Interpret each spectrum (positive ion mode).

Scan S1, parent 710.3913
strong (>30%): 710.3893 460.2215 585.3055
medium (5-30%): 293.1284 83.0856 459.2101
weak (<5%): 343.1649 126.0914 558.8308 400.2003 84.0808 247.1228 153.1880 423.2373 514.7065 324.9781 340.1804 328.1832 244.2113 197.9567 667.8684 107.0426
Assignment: By mass alone: 126.0914 C7H12NO+, 84.0808 C5H10N+, 83.0856 C6H11+. Formula: undetermined. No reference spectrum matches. Retention 159 s.

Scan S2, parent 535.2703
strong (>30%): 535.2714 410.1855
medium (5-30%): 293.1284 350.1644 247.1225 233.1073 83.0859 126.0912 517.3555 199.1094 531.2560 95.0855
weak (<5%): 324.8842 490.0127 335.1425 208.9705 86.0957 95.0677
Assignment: Best ion formula, uncertain: C33H35N4O3+. Confidence 0.53. Retention 160 s.
Peaks:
- 535.2714 C33H35N4O3+ precursor
- 410.1855 C26H24N3O2+
- 350.1644 C24H20N3+
- 335.1425 C25H19O+
- 293.1284 C18H17N2O2+
- 247.1225 C17H15N2+
- 233.1073 C16H13N2+
- 126.0912 C7H12NO+
- 95.0855 C7H11+
- 86.0957 C5H12N+
- 83.0859 C6H11+

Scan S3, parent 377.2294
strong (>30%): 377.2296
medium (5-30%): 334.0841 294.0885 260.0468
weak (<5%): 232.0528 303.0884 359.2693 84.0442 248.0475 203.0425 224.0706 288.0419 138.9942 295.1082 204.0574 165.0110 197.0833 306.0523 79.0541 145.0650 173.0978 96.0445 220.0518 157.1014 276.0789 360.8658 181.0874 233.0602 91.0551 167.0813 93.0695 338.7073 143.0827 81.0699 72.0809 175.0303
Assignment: By mass alone: 167.0813 C8H11N2O2+, 157.1014 C12H13+, 96.0445 C5H6NO+, 93.0695 C7H9+, 84.0442 C4H6NO+, 81.0699 C6H9+, 79.0541 C6H7+, 72.0809 C4H10N+. Often a marker: 84.0442 (glutamate or glutamine fragment); isomers are possible. Formula: undetermined. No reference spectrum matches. Retention 162 s.

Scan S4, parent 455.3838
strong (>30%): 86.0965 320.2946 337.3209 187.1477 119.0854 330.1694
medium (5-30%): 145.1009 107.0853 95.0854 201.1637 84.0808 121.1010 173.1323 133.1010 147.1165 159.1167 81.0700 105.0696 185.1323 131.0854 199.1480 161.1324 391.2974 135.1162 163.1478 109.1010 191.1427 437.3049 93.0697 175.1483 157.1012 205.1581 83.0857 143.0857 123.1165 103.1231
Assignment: Formula candidates: C26H51N2O4+ (95% of fragment height). If right, neutral C26H50N2O4, [M+H]+. Assuming C26H51N2O4+: assigned ions: 337.3209 C21H41N2O+, 320.2946 C21H38NO+, 205.1581 C14H21O+, 201.1637 C15H21+, 199.1480 C15H19+, 191.1427 C13H19O+, 187.1477 C14H19+, 185.1323 C14H17+, 175.1483 C13H19+, 173.1323 C13H17+, 163.1478 C12H19+, 161.1324 C12H17+, 159.1167 C12H15+, 157.1012 C12H13+, 147.1165 C11H15+, 145.1009 C11H13+, 143.0857 C11H11+, 131.0854 C10H11+, 119.0854 C9H11+, 109.1010 C8H13+, 107.0853 C8H11+, 105.0696 C8H9+, 103.1231 C5H15N2+, 95.0854 C7H11+, 93.0697 C7H9+, 86.0965 C5H12N+, 84.0808 C5H10N+, 83.0857 C6H11+, 81.0700 C6H9+. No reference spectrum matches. Retention 168 s.

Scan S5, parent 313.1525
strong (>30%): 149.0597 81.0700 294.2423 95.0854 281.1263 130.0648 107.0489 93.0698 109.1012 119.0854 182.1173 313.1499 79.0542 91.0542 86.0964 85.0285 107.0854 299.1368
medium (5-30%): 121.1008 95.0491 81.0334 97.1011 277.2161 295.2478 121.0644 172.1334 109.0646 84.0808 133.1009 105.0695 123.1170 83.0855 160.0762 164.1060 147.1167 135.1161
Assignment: Losses from the precursor: CH4O to 281.1263, C2H8NO4P to 172.1334. By mass alone: 172.1334 C9H18NO2+, 147.1167 C11H15+, 130.0648 C9H8N+, 121.0644 C8H9O+, 119.0854 C9H11+, 109.1012 C8H13+, 109.0646 C7H9O+, 107.0854 C8H11+, 107.0489 C7H7O+, 105.0695 C8H9+, 97.1011 C7H13+, 95.0854 C7H11+, 95.0491 C6H7O+, 93.0698 C7H9+, 91.0542 C7H7+, 86.0964 C5H12N+, 85.0285 C4H5O2+, 84.0808 C5H10N+, 83.0855 C6H11+, 81.0700 C6H9+, 81.0334 C5H5O+, 79.0542 C6H7+. Often a marker: 130.0648 (indole methylene), 91.0542 (benzyl or tropylium), 86.0964 (leucine or isoleucine immonium); isomers are possible. Formula: undetermined. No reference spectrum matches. Retention 169 s.

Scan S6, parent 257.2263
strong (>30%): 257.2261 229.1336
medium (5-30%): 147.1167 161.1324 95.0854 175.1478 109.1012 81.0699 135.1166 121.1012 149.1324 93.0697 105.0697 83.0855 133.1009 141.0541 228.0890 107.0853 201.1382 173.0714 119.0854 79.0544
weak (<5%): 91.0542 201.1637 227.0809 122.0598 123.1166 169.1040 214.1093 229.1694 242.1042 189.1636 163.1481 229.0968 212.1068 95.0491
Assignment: Composition C19H29+; not identified further. Confidence 1.00. Retention 172 s.
Possible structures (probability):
- 0.08 Androstane-3,17-diol, CC12CCC3C(CCC4CC(O)CCC43C)C1CCC2O as [M+H-2H2O]+
- 0.08 CC12CCCC1C1CC=C3CC(O)CCC3(C)C1CC2 as [M+H-H2O]+
- 0.08 CC12CCCC=C1CCC1C2CCC2(C)C(O)CCC12 as [M+H-H2O]+
- 0.76 other
Peaks:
- 257.2261 C19H29+ precursor
- 201.1637 C15H21+ loss of C4H8
- 189.1636 C14H21+ loss of C5H8
- 175.1478 C13H19+ loss of C6H10
- 163.1481 C12H19+ loss of C7H10
- 161.1324 C12H17+ loss of C7H12
- 149.1324 C11H17+
- 147.1167 C11H15+
- 119.0854 C9H11+
- 109.1012 C8H13+
- 107.0853 C8H11+
- 105.0697 C8H9+
- 95.0854 C7H11+
- 93.0697 C7H9+
- 91.0542 C7H7+
- 83.0855 C6H11+
- 81.0699 C6H9+
- 79.0544 C6H7+

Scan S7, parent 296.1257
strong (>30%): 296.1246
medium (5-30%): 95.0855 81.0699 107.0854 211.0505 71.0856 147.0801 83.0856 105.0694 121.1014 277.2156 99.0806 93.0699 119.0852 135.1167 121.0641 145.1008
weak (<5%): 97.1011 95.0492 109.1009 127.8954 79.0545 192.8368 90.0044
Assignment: [M+Na]+ of C16H19NO3; best candidate, uncertain: O=C(C=CC=Cc1ccc(O)c(O)c1)N1CCCCC1. Another ion of the same compound would help confirm this. Confidence 0.58. Retention 172 s.
Peaks:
- 296.1246 C16H19NNaO3+ precursor
- 147.0801 C10H11O+
- 145.1008 C11H13+
- 121.0641 C8H9O+
- 119.0852 C9H11+
- 109.1009 C8H13+
- 107.0854 C8H11+
- 105.0694 C8H9+
- 99.0806 C6H11O+
- 97.1011 C7H13+
- 95.0855 C7H11+
- 95.0492 C6H7O+
- 93.0699 C7H9+
- 83.0856 C6H11+
- 81.0699 C6H9+
- 79.0545 C6H7+
- 71.0856 C5H11+

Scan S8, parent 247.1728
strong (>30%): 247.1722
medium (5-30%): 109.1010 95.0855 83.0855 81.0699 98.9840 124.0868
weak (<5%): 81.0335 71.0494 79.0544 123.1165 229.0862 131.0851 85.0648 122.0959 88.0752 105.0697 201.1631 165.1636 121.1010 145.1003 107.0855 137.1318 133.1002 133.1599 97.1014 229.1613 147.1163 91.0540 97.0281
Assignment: Losses from the precursor: H2O to 229.1613. By mass alone: 97.1014 C7H13+, 85.0648 C5H9O+, 83.0855 C6H11+, 71.0494 C4H7O+. Formula: undetermined. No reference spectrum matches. Retention 177 s.

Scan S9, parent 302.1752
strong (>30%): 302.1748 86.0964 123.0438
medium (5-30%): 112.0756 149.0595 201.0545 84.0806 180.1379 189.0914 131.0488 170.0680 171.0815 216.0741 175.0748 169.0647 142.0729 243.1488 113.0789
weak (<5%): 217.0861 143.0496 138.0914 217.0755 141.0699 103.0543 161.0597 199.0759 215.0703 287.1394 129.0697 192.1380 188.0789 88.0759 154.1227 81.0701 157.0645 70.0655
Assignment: C18H24NO3+; most likely C18H23NO3 as [M+H]+. No structure assigned. Confidence 0.89. Retention 178 s.
Possible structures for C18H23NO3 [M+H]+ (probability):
- 0.22 O=C(C=CC=CCCc1ccc(O)c(O)c1)N1CCCCC1 (in silico)
- 0.78 other
Peaks:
- 302.1748 C18H24NO3+ precursor
- 217.0861 C13H13O3+ loss of C5H11N
- 215.0703 C13H11O3+ loss of C5H13N
- 201.0545 C12H9O3+
- 199.0759 C13H11O2+
- 192.1380 C12H18NO+
- 189.0914 C12H13O2+
- 180.1379 C11H18NO+
- 175.0748 C11H11O2+
- 169.0647 C12H9O+
- 161.0597 C10H9O2+
- 157.0645 C11H9O+
- 154.1227 C9H16NO+
- 149.0595 C9H9O2+
- 143.0496 C10H7O+
- 141.0699 C11H9+
- 138.0914 C8H12NO+
- 131.0488 C9H7O+
- 129.0697 C10H9+
- 123.0438 C7H7O2+
- 112.0756 C6H10NO+
- 103.0543 C8H7+
- 88.0759 C4H10NO+
- 86.0964 C5H12N+
- 84.0806 C5H10N+
- 81.0701 C6H9+
- 70.0655 C4H8N+

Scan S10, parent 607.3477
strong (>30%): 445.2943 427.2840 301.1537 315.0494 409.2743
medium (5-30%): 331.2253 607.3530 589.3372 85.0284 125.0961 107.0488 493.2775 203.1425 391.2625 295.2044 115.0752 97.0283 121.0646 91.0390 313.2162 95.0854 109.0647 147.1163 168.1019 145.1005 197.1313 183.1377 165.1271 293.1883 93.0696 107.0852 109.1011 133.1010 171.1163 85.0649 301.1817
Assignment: C33H51O10+; most likely C33H50O10 as [M+H]+. No structure assigned. Confidence 0.89. Retention 178 s.
Peaks:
- 607.3530 C33H51O10+ precursor
- 589.3372 C33H49O9+ loss of H2O
- 493.2775 C27H41O8+
- 445.2943 C27H41O5+
- 427.2840 C27H39O4+
- 409.2743 C27H37O3+
- 315.0494 C16H11O7+
- 313.2162 C21H29O2+
- 295.2044 C21H27O+
- 203.1425 C14H19O+
- 183.1377 C11H19O2+
- 171.1163 C13H15+
- 165.1271 C11H17O+
- 147.1163 C11H15+
- 145.1005 C11H13+
- 125.0961 C8H13O+
- 121.0646 C8H9O+
- 115.0752 C6H11O2+
- 109.1011 C8H13+
- 109.0647 C7H9O+
- 107.0852 C8H11+
- 107.0488 C7H7O+
- 97.0283 C5H5O2+
- 95.0854 C7H11+
- 93.0696 C7H9+
- 91.0390 C3H7O3+
- 85.0649 C5H9O+
- 85.0284 C4H5O2+

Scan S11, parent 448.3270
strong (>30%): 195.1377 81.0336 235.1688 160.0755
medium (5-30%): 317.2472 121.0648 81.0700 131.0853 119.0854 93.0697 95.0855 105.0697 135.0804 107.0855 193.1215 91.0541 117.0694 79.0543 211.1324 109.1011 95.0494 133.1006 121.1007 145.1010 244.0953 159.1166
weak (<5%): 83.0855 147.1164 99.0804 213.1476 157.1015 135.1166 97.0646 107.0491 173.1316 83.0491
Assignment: Formula candidates: C23H46NO7+ (100% of fragment height). Assuming C23H46NO7+: peaks explained: 317.2472 C21H33O2+, 235.1688 C15H23O2+, 213.1476 C12H21O3+, 211.1324 C12H19O3+, 195.1377 C12H19O2+, 193.1215 C12H17O2+, 160.0755 C10H10NO+, 159.1166 C12H15+, 157.1015 C12H13+, 147.1164 C11H15+, 145.1010 C11H13+, 135.0804 C9H11O+, 131.0853 C10H11+, 121.0648 C8H9O+, 119.0854 C9H11+, 117.0694 C9H9+, 109.1011 C8H13+, 107.0855 C8H11+, 105.0697 C8H9+, 99.0804 C6H11O+, 95.0855 C7H11+, 95.0494 C6H7O+, 93.0697 C7H9+, 91.0541 C7H7+, 83.0855 C6H11+, 81.0700 C6H9+, 81.0336 C5H5O+, 79.0543 C6H7+. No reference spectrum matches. Retention 179 s.

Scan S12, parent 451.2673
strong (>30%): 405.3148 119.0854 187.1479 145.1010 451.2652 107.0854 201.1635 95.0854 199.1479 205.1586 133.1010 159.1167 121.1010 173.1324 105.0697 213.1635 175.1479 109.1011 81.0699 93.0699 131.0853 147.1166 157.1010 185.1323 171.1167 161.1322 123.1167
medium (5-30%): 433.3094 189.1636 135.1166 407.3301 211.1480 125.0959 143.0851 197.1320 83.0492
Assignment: By mass alone: 173.1324 C13H17+, 171.1167 C13H15+, 161.1322 C12H17+, 159.1167 C12H15+, 157.1010 C12H13+, 147.1166 C11H15+, 145.1010 C11H13+, 143.0851 C11H11+, 131.0853 C10H11+, 125.0959 C8H13O+, 119.0854 C9H11+, 109.1011 C8H13+, 107.0854 C8H11+, 105.0697 C8H9+, 95.0854 C7H11+, 93.0699 C7H9+, 83.0492 C5H7O+, 81.0699 C6H9+. Formula: undetermined. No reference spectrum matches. Retention 182 s.

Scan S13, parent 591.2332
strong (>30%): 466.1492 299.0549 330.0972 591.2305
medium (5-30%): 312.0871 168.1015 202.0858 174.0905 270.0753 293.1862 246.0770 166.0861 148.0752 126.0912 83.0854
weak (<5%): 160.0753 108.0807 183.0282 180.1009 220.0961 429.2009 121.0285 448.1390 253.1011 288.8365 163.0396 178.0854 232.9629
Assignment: By mass alone: 126.0912 C7H12NO+, 83.0854 C6H11+. Formula candidates: C32H35N2O9+ (89% of fragment height). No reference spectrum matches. Retention 184 s.

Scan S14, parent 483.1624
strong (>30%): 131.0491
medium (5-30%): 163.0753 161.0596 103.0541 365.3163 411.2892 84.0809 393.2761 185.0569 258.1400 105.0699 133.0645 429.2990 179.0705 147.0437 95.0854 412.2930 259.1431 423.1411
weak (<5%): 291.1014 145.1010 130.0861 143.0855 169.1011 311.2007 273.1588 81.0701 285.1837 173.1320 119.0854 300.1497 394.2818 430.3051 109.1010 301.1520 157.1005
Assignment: By mass alone: 105.0699 C8H9+, 103.0541 C8H7+, 95.0854 C7H11+, 84.0809 C5H10N+. Formula: undetermined. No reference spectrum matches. Retention 187 s.

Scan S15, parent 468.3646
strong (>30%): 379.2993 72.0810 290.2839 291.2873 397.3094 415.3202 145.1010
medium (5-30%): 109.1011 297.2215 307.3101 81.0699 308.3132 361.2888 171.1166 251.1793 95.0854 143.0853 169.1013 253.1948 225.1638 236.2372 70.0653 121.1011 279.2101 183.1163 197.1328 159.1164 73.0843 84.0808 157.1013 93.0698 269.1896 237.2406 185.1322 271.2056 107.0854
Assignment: By mass alone: 171.1166 C13H15+, 169.1013 C13H13+, 159.1164 C12H15+, 157.1013 C12H13+, 145.1010 C11H13+, 143.0853 C11H11+, 109.1011 C8H13+, 107.0854 C8H11+, 95.0854 C7H11+, 93.0698 C7H9+, 84.0808 C5H10N+, 81.0699 C6H9+, 72.0810 C4H10N+, 70.0653 C4H8N+. Formula: undetermined. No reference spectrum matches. Retention 192 s.

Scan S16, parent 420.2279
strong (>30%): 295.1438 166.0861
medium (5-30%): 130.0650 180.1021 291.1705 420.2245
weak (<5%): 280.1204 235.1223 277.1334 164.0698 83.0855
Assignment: Best ion formula, uncertain: C25H30N3O3+. Confidence 0.61. Retention 193 s.
Peaks:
- 420.2245 C25H30N3O3+ precursor
- 295.1438 C18H19N2O2+
- 291.1705 C16H23N2O3+
- 235.1223 C16H15N2+
- 180.1021 C10H14NO2+
- 166.0861 C9H12NO2+
- 130.0650 C9H8N+

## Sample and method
The study covers: Homo sapiens, Solanum lycopersicum
Mass spectrometer: Q Exactive
Study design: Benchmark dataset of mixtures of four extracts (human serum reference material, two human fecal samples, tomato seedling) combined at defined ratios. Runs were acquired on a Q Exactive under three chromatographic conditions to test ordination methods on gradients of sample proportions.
Material: mixture of extracts
Group: mixture percent fecal 1_fecal 2_tomato_serum: 75_0_0_25
Extract: 70/30 methanol/water, SPE
Method: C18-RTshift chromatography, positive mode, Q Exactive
Data set: Gradient benchmark dataset for ordination methods (q-Orbitrap data only)
Keywords: non-targeted LC-MS/MS, metabolomics, Benchmarking dataset, Gradient benchmarking dataset
Repository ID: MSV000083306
